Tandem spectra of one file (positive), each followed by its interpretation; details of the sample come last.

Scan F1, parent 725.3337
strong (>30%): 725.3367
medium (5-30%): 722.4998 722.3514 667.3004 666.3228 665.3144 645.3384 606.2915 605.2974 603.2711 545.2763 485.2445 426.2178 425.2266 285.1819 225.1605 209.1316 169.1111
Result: Tentative composition C34H54NaO15+. This scan alone may not settle the call. It comes off at 335 s.

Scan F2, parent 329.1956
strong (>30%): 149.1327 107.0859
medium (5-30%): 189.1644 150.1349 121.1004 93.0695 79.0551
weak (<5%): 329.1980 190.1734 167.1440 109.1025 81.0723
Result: Likely formula C17H28O6 ([M+H]+, ion C17H29O6+). This scan alone may not settle the call. Confidence 0.78. It comes off at 319 s.
Annotated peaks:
- m/z 93.0695 C7H9+
- m/z 107.0859 C8H11+
- m/z 121.1004 C9H13+
- m/z 149.1327 C11H17+
- m/z 189.1644 C14H21+
- m/z 329.1980 precursor

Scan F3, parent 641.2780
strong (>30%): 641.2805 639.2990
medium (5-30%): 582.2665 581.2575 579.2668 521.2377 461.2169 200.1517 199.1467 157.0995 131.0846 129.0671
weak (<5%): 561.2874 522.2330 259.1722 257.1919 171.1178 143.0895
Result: Tentative composition C29H46NaO14+. This scan alone may not settle the call. It comes off at 321 s.

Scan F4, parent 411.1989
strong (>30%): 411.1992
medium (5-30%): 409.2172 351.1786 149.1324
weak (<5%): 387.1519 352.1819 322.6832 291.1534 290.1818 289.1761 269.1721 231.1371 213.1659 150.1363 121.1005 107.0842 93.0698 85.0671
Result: Tentative composition C19H32NaO8+. This scan alone may not settle the call. Confidence 0.89. It comes off at 320 s.
Annotated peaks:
- m/z 93.0698 C7H9+
- m/z 121.1005 C9H13+
- m/z 149.1324 C11H17+
- m/z 269.1721 C13H26NaO4+
- m/z 289.1761 C16H26NaO3+
- m/z 411.1992 precursor

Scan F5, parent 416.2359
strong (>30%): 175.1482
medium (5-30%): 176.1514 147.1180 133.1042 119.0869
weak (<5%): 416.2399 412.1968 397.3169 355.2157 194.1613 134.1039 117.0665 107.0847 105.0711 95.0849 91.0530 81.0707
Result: [M+H]+ of C23H33N3O2S; best candidate, uncertain: Cc1cc(C(C)(C)C)cc(C)c1CN1CCN(c2ccc(S(N)(=O)=O)cc2)CC1. Confidence 0.51. It comes off at 331 s.
Candidates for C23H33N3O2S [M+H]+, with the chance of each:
- Cc1cc(C(C)(C)C)cc(C)c1CN1CCN(c2ccc(S(N)(=O)=O)cc2)CC1: 0.51
- something else: 0.49
Annotated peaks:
- m/z 81.0707 C6H9+
- m/z 95.0849 C7H11+
- m/z 175.1482 C13H19+
- m/z 416.2399 precursor

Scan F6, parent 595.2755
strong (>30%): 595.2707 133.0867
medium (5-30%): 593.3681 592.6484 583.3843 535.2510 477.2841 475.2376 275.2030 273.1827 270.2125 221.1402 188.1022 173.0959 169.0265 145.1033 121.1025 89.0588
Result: Tentative composition C28H44NaO12+. This scan alone may not settle the call. It comes off at 335 s.

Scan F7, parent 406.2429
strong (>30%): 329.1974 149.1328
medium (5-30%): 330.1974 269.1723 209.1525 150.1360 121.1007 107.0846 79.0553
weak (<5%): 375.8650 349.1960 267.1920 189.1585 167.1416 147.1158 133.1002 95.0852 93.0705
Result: Tentative composition C19H36NO8+. This scan alone may not settle the call. Confidence 0.83. It comes off at 319 s.
Annotated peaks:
- m/z 107.0846 C8H11+
- m/z 121.1007 C9H13+
- m/z 149.1328 C11H17+
- m/z 209.1525 C13H21O2+

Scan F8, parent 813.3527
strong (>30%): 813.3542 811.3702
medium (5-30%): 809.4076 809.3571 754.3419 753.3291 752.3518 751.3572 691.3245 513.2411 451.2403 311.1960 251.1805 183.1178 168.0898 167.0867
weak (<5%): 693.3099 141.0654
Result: Mass differences fit C2H4O2 to 753.3291. Small ions: 141.0654 C6H9N2O2+. Formula: undetermined. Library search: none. It comes off at 338 s.

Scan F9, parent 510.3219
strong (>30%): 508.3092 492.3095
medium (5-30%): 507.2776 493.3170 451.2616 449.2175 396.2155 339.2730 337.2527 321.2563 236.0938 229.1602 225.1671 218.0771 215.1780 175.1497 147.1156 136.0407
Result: Tentative composition C31H44NO5+. Confidence 0.63. It comes off at 337 s.
Annotated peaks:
- m/z 147.1156 C11H15+
- m/z 215.1780 C16H23+
- m/z 321.2563 C24H33+
- m/z 337.2527 C24H33O+
- m/z 396.2155 C24H30NO4+
- m/z 492.3095 C31H42NO4+ (loss of H2O)
- m/z 493.3170 C31H43NO4+•

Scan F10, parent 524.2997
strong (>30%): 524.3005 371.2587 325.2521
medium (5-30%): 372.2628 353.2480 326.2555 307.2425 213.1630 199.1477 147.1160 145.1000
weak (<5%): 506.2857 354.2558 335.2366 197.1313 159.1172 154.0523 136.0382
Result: Small ions: 159.1172 C12H15+, 147.1160 C11H15+, 145.1000 C11H13+. Formula: undetermined. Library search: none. It comes off at 325 s.

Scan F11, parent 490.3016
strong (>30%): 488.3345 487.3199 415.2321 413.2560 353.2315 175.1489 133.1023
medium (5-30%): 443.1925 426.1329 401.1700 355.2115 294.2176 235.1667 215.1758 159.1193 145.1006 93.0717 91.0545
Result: Tentative composition C24H44NO9+. This scan alone may not settle the call. It comes off at 325 s.

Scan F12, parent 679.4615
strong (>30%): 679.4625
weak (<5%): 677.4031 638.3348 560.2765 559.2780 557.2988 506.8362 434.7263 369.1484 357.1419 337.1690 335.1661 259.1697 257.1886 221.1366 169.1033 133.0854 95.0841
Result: Tentative composition C33H68NaO12+. Another ion of the same compound would help confirm this. It comes off at 322 s.

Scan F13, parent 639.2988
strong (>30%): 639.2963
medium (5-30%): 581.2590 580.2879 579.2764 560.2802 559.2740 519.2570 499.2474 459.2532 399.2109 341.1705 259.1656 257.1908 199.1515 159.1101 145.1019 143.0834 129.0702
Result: Tentative composition C30H48NaO13+. Confidence 0.58. It comes off at 323 s.
Annotated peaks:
- m/z 129.0702 C10H9+
- m/z 145.1019 C11H13+
- m/z 257.1908 C18H25O+
- m/z 259.1656 C15H24NaO2+
- m/z 341.1705 C19H26NaO4+
- m/z 399.2109 C22H32NaO5+
- m/z 459.2532 C21H40NaO9+
- m/z 499.2474 C23H40NaO10+
- m/z 579.2764 C28H44NaO11+ (loss of C2H4O2)
- m/z 639.2963 precursor

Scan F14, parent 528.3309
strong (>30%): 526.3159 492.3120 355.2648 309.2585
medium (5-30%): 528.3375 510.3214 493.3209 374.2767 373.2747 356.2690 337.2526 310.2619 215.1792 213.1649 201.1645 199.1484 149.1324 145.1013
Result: Ion formula C31H46NO6+; adduct and structure open. This scan alone may not settle the call. It comes off at 320 s.

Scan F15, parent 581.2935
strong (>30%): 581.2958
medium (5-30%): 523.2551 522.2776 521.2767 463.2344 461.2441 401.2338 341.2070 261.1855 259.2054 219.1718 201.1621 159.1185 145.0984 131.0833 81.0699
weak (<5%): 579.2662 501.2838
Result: Tentative composition C28H46NaO11+. Confidence 0.81. It comes off at 337 s.
Annotated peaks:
- m/z 81.0699 C6H9+
- m/z 219.1718 C13H24NaO+
- m/z 259.2054 C18H27O+
- m/z 261.1855 C17H25O2+
- m/z 341.2070 C20H30NaO3+
- m/z 463.2344 C25H35O8+
- m/z 501.2838 C27H42NaO7+ (loss of CH4O4)
- m/z 521.2767 C28H41O9+ (loss of H5NaO2)
- m/z 581.2958 precursor

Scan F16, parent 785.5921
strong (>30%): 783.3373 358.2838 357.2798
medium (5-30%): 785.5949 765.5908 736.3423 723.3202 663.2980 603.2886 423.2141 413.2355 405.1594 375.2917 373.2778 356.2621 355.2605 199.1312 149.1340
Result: Tentative composition C48H81O8+. It comes off at 329 s.

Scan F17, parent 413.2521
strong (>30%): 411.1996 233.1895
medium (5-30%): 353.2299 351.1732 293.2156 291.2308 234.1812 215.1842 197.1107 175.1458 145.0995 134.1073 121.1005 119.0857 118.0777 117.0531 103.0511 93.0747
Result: Tentative composition C22H37O7+. Much of the strong signal is not assigned to this ion. It comes off at 326 s.

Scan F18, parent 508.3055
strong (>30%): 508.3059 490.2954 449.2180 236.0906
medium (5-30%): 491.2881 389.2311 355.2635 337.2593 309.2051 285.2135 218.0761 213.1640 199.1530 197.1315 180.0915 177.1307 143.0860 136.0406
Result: Mass differences fit H2O to 490.2954. Small ions: 143.0860 C11H11+. Formula: undetermined. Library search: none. It comes off at 328 s.

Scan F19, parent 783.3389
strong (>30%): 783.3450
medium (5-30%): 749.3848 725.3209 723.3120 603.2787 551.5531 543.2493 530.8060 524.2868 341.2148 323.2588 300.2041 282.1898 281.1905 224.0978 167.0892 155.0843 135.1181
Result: Tentative composition C36H56NaO17+. This scan alone may not settle the call. It comes off at 326 s.

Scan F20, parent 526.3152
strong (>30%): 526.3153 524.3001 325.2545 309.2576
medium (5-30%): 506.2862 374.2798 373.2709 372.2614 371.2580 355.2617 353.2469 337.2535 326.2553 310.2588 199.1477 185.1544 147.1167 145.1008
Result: Likely formula C31H43NO6 ([M+H]+, ion C31H44NO6+). This scan alone may not settle the call. Confidence 0.73. It comes off at 322 s.
Annotated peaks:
- m/z 145.1008 C11H13+
- m/z 147.1167 C11H15+
- m/z 185.1544 C11H21O2+
- m/z 199.1477 C15H19+
- m/z 309.2576 C23H33+
- m/z 337.2535 C24H33O+
- m/z 353.2469 C24H33O2+
- m/z 355.2617 C24H35O2+
- m/z 371.2580 C24H35O3+
- m/z 373.2709 C24H37O3+
- m/z 374.2798 C24H38O3+•
- m/z 526.3153 precursor

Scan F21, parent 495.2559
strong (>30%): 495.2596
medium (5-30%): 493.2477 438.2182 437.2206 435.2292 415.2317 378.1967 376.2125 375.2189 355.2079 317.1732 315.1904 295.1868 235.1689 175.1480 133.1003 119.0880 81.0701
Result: Tentative composition C26H39O9+. This scan alone may not settle the call. It comes off at 325 s.

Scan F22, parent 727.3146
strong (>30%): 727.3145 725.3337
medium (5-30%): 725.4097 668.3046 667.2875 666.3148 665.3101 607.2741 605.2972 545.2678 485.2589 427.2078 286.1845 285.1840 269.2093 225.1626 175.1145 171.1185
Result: Tentative composition C33H52NaO16+. This scan alone may not settle the call. It comes off at 331 s.

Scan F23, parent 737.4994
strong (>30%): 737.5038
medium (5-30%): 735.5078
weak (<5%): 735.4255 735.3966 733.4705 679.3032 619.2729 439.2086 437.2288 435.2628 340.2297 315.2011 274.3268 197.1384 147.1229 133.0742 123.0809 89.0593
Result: Tentative composition C36H74NaO13+. Another ion of the same compound would help confirm this. It comes off at 336 s.

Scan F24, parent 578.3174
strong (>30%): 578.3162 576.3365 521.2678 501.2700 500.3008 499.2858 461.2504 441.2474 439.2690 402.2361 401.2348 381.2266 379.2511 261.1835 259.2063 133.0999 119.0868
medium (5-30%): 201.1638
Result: Tentative composition C27H48NO12+. This scan alone may not settle the call. It comes off at 334 s.

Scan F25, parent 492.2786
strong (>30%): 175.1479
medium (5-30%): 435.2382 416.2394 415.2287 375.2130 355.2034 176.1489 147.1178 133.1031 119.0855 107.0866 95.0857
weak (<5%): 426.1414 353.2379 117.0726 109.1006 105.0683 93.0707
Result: Likely formula C23H38O10 ([M+NH4]+, ion C23H42NO10+). This scan alone may not settle the call. Confidence 0.87. It comes off at 330 s.
Annotated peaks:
- m/z 95.0857 C7H11+
- m/z 109.1006 C8H13+
- m/z 119.0855 C9H11+
- m/z 175.1479 C13H19+
- m/z 416.2394 C21H36O8+•

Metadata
Organism: Homo sapiens
Acquired on: maXis impact HD
Study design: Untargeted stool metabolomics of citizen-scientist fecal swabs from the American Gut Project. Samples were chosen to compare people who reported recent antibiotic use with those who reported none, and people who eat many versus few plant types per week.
Extract: 90% ethanol-water
Material: stool (fecal swab)
Method: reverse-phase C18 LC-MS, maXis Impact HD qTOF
Project: American Gut Phase 1 - Metabolomics
Accession: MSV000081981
